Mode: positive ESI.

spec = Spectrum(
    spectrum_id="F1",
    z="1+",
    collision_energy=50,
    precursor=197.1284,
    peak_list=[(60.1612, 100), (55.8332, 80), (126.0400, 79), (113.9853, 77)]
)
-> Ion formula C10H17N2O2+; adduct and structure open. A better scan would help confirm this. Some main peaks are unassigned, so the spectrum may be mixed. Retention time: 14.2 min.

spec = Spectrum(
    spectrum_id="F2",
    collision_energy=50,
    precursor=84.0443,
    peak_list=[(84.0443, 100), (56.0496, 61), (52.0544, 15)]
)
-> Likely formula C4H5NO ([M+H]+, ion C4H6NO+). The spectrum may be mixed. Retention time: 14.2 min.
Peaks:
  84.0443 C4H6NO+ precursor
  56.0496 C3H6N+ (loss of CO)

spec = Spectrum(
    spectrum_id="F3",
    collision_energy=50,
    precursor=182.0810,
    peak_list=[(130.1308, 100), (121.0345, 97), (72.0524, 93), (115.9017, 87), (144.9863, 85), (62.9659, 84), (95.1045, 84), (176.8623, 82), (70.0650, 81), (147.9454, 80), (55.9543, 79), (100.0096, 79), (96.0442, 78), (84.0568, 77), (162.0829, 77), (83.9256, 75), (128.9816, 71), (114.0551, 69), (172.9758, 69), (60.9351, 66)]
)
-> Ion formula C9H12NO3+; adduct and structure open. A better scan would help confirm this. Some main peaks are unassigned, so the spectrum may be mixed. The spectrum may be mixed. Retention time: 14.2 min.

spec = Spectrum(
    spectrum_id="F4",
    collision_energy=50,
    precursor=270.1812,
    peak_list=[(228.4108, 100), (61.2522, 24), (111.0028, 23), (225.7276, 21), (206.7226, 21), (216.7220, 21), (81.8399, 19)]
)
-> Ion formula C13H24N3O3+; adduct and structure open. A better scan would help confirm this. Some main peaks are unassigned, so the spectrum may be mixed. Retention time: 14.2 min.

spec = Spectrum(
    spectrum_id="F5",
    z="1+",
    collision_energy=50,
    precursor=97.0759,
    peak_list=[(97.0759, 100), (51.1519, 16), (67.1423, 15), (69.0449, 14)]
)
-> Ion formula C5H9N2+; adduct and structure open. Another ion of the same compound would help confirm this. Retention time: 14.2 min.

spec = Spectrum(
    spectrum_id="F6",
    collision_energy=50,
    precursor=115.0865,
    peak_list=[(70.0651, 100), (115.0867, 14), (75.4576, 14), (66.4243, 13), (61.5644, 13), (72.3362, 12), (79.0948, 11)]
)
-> Ion formula C5H11N2O+; adduct and structure open. Likely class: Carboxylic acids and derivatives. A better scan would help confirm this. Retention time: 14.2 min.
Peaks:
  115.0867 C5H11N2O+ precursor
  70.0651 C4H8N+ (loss of CH3NO)
Ranked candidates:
  Ornithine, NCCCC(N)C(=O)O as [M+H-H2O]+ 0.30
  prolinamide, NC(=O)C1CCCN1 as [M+H]+ 0.04
  something else 0.66

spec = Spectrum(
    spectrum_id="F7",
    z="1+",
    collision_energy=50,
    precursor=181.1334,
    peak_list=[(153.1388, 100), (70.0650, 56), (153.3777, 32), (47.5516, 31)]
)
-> Ion formula C10H17N2O+; adduct and structure open. A better scan would help confirm this. Retention time: 14.2 min.
Peaks:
  153.1388 C9H17N2+ (loss of CO)
  70.0650 C4H8N+
Ranked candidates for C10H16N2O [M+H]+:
  Smipine, O=CN1CCCCC1C1=NCCC1 0.24
  2-(3,4-dihydro-2H-pyrrol-4-yl)piperidine-1-carbaldehyde, O=CN1CCCCC1C1C=NCC1 0.03
  something else 0.73

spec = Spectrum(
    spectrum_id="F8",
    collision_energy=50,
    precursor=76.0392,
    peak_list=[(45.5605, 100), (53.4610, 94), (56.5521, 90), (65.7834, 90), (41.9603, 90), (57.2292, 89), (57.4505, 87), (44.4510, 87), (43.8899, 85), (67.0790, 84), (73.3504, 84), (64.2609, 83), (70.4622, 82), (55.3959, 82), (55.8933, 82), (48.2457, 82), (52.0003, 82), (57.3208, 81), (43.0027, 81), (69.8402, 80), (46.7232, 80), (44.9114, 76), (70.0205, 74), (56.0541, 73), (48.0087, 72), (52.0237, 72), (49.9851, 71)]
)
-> Tentative composition C2H6NO2+. Some main peaks are unassigned, so the spectrum may be mixed. Retention time: 14.2 min.

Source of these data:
Instrument: Thermo Orbitrap Exploris 240
Run type: blank
This injection: material: Bacterial cells
Study: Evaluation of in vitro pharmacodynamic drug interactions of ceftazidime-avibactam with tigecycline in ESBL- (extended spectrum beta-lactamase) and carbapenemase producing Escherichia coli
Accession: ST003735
